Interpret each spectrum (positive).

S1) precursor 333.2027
(81.070, 8) (C6H9+); (83.049, 7) (C5H7O+); (93.070, 3) (C7H9+); (95.086, 11) (C7H11+); (99.080, 3) (C6H11O+); (101.060, 8) (C5H9O2+); (107.086, 3) (C8H11+); (109.101, 5) (C8H13+); (110.960, 2); (115.075, 15) (C6H11O2+); (125.907, 3); (128.954, 3); (135.117, 5) (C10H15+); (150.063, 3); (261.218, 3) (C16H30NaO+); (274.747, 3); (279.231, 17); (315.194, 7); (333.204, 100) (C18H30NaO4+ precursor)
Ion formula C18H30NaO4+; adduct and structure open. Another ion of the same compound would help confirm this. tR 244 s.

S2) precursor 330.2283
(81.070, 9) (C6H9+); (83.086, 3); (93.070, 6) (C7H9+); (95.086, 5) (C7H11+); (99.080, 7) (C6H11O+); (105.070, 3); (107.085, 12) (C8H11+); (109.101, 5) (C8H13+); (121.101, 6) (C9H13+); (135.080, 3); (135.117, 5) (C10H15+); (137.059, 32) (C8H9O2+); (147.116, 5) (C11H15+); (149.098, 4); (149.132, 4); (175.148, 5) (C13H19+); (185.133, 4); (203.144, 8) (C14H19O+); (213.127, 5) (C15H17O+); (221.153, 8) (C14H21O2+); (222.157, 4); (249.148, 37) (C15H21O3+); (258.194, 4); (267.159, 100) (C15H23O4+); (276.203, 14); (277.216, 15); (294.215, 13); (312.225, 4)
Likely formula C17H28O5 ([M+NH4]+, ion C17H32NO5+). tR 250 s.

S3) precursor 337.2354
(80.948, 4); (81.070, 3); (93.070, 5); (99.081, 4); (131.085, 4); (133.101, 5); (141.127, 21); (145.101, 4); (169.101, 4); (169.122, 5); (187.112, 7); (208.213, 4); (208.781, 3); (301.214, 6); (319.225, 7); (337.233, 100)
Losses from the precursor: H2O to 319.225, 2 H2O to 301.214. By mass alone: 169.122 C10H17O2+, 145.101 C11H13+, 141.127 C9H17O+, 133.101 C10H13+, 131.085 C10H11+, 99.081 C6H11O+, 93.070 C7H9+, 81.070 C6H9+. tR 247 s.

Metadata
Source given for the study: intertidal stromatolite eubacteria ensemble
Mass spectrometer: Q Exactive
Preparation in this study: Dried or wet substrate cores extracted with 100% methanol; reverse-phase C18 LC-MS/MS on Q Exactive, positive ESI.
Run details: method: C18 reverse phase, positive ESI, Q Exactive; setting: Middle of pool; material: stromatolite substrate core; core depth: middle; extract: methanol (100%); time: day 2
Project: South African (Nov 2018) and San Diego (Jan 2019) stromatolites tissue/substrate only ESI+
